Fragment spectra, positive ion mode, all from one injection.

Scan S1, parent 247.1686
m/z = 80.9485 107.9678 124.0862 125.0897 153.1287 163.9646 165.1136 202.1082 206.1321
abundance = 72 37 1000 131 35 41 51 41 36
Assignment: Tentative composition C12H19N6+. A better scan would help confirm this. Eluted at 409 s.
Peaks:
  124.0862 C6H10N3+
  165.1136 C8H13N4+ loss of C4H6N2
  202.1082 C10H12N5+ loss of C2H7N

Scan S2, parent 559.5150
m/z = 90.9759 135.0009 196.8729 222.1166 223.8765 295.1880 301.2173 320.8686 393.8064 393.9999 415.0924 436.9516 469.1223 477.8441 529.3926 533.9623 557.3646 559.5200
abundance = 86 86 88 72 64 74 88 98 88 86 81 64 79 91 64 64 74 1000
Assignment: Tentative composition C34H68N2NaO2+. Another ion of the same compound would help confirm this. Eluted at 417 s.

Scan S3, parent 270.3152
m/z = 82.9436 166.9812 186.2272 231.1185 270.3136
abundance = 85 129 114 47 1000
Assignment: Tentative composition C18H40N+. Eluted at 421 s.

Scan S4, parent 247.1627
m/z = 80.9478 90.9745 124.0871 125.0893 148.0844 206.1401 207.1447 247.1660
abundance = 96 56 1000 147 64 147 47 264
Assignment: The ion at 124.0871 would be the monomer if this is a proton-bound dimer. Formula candidates: C11H23N2O4+ (score 0.13, explains 67%). Eluted at 423 s.

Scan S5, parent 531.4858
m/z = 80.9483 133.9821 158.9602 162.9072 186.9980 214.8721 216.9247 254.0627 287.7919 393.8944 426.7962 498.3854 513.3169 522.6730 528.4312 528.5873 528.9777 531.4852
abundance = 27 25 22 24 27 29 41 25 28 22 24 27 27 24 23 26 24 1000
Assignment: The ion is C32H64N2NaO2+. Another ion of the same compound would help confirm this. Eluted at 425 s.

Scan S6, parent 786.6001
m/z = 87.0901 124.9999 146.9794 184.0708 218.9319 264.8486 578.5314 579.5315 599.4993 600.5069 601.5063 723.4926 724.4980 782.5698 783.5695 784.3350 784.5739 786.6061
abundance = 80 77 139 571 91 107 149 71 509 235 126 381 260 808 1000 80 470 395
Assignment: Tentative composition C44H85NO8P+. Eluted at 435 s.

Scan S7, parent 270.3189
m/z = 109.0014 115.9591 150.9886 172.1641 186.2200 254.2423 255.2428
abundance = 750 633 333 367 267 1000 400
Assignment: Tentative composition C18H40N+. A better scan would help confirm this. Eluted at 437 s.

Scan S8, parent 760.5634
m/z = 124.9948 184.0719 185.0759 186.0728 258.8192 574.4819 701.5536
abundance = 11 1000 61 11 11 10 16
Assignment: Tentatively the lipid PC 34:2 (C42H80NO8P, [M+H]+). The selected precursor is its M+2 isotope peak. Eluted at 439 s.

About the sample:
Sample origin: Homo sapiens
Acquired on: maXis
Preparation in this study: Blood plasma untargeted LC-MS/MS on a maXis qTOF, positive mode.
Sample: material: blood plasma; method: LC-MS/MS positive mode maXis; time: 480 min after dosing; clinical group: before antibiotics; treatment: probe drugs (omeprazole, dextromethorphan, caffeine, midazolam)
Project: INN - Drug Metabolism Blood
Tags: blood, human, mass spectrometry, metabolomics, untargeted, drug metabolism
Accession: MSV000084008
